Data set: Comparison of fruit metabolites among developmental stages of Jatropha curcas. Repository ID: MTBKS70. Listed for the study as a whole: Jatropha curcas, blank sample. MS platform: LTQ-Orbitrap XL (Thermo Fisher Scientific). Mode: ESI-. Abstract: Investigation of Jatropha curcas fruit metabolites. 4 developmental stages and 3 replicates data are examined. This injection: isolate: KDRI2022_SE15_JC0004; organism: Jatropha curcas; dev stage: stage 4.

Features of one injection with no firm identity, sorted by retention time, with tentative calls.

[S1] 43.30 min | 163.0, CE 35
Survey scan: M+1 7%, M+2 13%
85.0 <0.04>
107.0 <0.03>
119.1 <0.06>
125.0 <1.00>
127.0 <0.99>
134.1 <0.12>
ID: Best ion formula, uncertain: C6H3Cl2O-. The selected precursor is its M+2 isotope peak.

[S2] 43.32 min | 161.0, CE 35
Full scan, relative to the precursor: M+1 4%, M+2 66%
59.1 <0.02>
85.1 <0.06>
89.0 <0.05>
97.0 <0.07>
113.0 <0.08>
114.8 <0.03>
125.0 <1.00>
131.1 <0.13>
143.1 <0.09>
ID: Ion formula C6H3Cl2O-; adduct and structure open. May be an in-source fragment.

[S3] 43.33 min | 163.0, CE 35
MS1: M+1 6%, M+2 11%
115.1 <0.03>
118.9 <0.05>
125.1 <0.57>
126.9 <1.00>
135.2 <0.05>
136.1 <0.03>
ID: Best ion formula, uncertain: C6H3Cl2O-. The selected precursor is its M+2 isotope peak.

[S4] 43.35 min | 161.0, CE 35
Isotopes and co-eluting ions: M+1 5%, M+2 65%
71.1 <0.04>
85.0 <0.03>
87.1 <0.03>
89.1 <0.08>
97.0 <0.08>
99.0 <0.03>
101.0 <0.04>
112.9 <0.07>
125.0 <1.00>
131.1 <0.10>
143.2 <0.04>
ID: Ion formula C6H3Cl2O-; adduct and structure open. May be an in-source fragment.

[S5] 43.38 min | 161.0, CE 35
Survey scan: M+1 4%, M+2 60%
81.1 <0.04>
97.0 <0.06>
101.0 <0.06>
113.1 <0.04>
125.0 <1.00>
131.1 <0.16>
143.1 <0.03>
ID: Best ion formula, uncertain: C6H3Cl2O-. May be an in-source fragment.

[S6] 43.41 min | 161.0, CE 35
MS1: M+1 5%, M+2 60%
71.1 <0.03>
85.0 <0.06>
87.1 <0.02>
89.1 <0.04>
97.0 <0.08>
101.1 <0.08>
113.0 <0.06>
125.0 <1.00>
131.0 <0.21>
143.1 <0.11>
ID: Ion formula C6H3Cl2O-; adduct and structure open. A better scan would help confirm this.

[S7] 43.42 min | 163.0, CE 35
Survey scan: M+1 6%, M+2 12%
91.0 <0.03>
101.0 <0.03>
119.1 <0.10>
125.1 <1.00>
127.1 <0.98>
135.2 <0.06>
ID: Best ion formula, uncertain: C6H3Cl2O-. The selected precursor is its M+2 isotope peak.

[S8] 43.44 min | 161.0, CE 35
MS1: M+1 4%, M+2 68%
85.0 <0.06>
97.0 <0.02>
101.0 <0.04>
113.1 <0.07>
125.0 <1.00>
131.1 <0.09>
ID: Ion formula C6H3Cl2O-; adduct and structure open. A better scan would help confirm this.

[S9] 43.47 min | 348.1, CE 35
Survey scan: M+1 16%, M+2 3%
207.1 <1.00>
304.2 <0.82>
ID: Best ion formula, uncertain: C16H18N3O4S-. A better scan would help confirm this.

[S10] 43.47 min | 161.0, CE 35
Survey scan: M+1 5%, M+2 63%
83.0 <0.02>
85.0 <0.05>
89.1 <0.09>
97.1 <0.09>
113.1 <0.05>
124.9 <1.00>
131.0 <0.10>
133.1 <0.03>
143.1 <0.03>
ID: Ion formula C6H3Cl2O-; adduct and structure open. A better scan would help confirm this.

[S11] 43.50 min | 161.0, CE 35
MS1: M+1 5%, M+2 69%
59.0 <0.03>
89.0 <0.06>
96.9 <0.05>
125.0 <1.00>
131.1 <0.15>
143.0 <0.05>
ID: Ion formula C6H3Cl2O-; adduct and structure open. A better scan would help confirm this.

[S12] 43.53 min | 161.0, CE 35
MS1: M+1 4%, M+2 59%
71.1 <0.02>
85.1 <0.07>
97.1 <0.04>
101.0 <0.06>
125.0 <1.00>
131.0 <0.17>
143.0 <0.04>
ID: Ion formula C6H3Cl2O-; adduct and structure open. A better scan would help confirm this.

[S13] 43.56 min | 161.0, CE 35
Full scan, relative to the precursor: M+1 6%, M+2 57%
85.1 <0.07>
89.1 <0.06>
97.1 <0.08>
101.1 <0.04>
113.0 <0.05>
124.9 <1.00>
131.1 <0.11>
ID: Ion formula C6H3Cl2O-; adduct and structure open. A better scan would help confirm this.

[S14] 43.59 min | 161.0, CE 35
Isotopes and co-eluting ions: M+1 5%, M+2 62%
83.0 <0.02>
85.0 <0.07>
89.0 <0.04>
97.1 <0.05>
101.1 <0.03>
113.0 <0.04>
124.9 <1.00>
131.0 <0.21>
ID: Ion formula C6H3Cl2O-; adduct and structure open. A better scan would help confirm this.

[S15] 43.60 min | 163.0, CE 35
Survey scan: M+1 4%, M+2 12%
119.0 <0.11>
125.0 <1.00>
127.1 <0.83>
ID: Best ion formula, uncertain: C6H3Cl2O-. The selected precursor is its M+2 isotope peak.

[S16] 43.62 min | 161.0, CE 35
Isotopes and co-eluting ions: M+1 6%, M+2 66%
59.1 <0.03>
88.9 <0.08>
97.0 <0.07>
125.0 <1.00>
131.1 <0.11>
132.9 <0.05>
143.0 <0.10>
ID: Ion formula C6H3Cl2O-; adduct and structure open. A better scan would help confirm this.

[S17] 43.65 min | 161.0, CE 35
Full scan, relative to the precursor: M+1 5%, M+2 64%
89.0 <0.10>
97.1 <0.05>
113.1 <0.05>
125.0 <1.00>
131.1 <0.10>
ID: Ion formula C6H3Cl2O-; adduct and structure open. A better scan would help confirm this.

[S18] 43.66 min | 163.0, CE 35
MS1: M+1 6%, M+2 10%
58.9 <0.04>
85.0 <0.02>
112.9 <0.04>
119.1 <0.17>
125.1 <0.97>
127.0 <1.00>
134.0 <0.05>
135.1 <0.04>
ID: Best ion formula, uncertain: C6H3Cl2O-. The selected precursor is its M+2 isotope peak.

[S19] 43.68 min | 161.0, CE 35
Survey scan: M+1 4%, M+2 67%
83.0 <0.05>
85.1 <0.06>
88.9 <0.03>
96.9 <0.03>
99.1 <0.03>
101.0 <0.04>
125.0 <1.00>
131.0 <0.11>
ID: Best ion formula, uncertain: C6H3Cl2O-. May be an in-source fragment.

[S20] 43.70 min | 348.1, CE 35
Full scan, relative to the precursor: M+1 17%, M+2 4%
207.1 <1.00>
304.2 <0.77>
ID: Tentatively Ampicillin, CC1(C)SC2C(NC(=O)C(N)c3ccccc3)C(=O)N2C1C(=O)O or a related isomer (C16H19N3O4S, [M-H]-). A better scan would help confirm this. Estimated probability 0.56.
Structure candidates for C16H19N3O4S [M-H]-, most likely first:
Ampicillin, CC1(C)SC2C(NC(=O)C(N)c3ccccc3)C(=O)N2C1C(=O)O (0.56)
CC1(C)SC2CN(NC(=O)Cc3ccccc3)C(=O)N2C1C(=O)O (0.06)
Penicillin T, CC1(C)SC2C(NC(=O)Cc3ccc(N)cc3)C(=O)N2C1C(=O)O (0.06)
cephradine, CC1=C(C(=O)O)N2C(=O)C(NC(=O)C(N)C3=CCC=CC3)C2SC1 (0.04)
other (0.28)

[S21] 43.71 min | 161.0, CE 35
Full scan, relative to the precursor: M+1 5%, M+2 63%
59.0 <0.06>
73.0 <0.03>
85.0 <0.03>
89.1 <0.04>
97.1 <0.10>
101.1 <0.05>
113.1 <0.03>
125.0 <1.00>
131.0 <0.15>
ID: Ion formula C6H3Cl2O-; adduct and structure open. A better scan would help confirm this.

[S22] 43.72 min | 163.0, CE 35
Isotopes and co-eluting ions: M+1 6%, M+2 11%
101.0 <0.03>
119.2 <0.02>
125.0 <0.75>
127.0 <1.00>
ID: Best ion formula, uncertain: C6H3Cl2O-. The selected precursor is its M+2 isotope peak.

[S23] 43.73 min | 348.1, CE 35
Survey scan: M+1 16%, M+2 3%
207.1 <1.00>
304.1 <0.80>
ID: Tentatively Ampicillin, CC1(C)SC2C(NC(=O)C(N)c3ccccc3)C(=O)N2C1C(=O)O or a related isomer (C16H19N3O4S, [M-H]-). A better scan would help confirm this. Estimated probability 0.56.
Structure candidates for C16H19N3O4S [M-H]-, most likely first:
Ampicillin, CC1(C)SC2C(NC(=O)C(N)c3ccccc3)C(=O)N2C1C(=O)O (0.56)
CC1(C)SC2CN(NC(=O)Cc3ccccc3)C(=O)N2C1C(=O)O (0.06)
Penicillin T, CC1(C)SC2C(NC(=O)Cc3ccc(N)cc3)C(=O)N2C1C(=O)O (0.06)
cephradine, CC1=C(C(=O)O)N2C(=O)C(NC(=O)C(N)C3=CCC=CC3)C2SC1 (0.04)
other (0.28)

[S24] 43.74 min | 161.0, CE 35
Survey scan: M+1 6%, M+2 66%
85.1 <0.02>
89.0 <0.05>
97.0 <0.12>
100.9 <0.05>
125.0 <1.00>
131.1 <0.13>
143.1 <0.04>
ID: Ion formula C6H3Cl2O-; adduct and structure open. A better scan would help confirm this.

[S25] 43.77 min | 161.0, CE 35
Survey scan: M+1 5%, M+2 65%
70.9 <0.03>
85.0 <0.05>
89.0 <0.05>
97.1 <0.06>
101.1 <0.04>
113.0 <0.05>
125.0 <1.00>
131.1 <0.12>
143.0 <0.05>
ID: Ion formula C6H3Cl2O-; adduct and structure open. A better scan would help confirm this.

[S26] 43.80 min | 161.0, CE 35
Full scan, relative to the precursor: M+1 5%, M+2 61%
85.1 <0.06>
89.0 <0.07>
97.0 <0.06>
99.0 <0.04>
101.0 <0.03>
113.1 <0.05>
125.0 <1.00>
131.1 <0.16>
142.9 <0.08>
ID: Ion formula C6H3Cl2O-; adduct and structure open. A better scan would help confirm this.

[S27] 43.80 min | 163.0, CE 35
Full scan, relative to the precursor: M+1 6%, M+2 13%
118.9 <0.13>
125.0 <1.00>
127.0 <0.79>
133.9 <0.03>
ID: Best ion formula, uncertain: C6H3Cl2O-. The selected precursor is its M+2 isotope peak.

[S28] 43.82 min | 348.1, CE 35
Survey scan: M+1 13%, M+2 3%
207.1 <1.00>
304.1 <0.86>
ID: Best ion formula, uncertain: C16H18N3O4S-. A better scan would help confirm this.

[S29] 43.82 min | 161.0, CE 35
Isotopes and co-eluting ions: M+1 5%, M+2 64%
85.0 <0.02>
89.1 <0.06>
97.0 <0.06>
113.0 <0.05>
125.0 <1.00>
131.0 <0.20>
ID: Ion formula C6H3Cl2O-; adduct and structure open. A better scan would help confirm this.
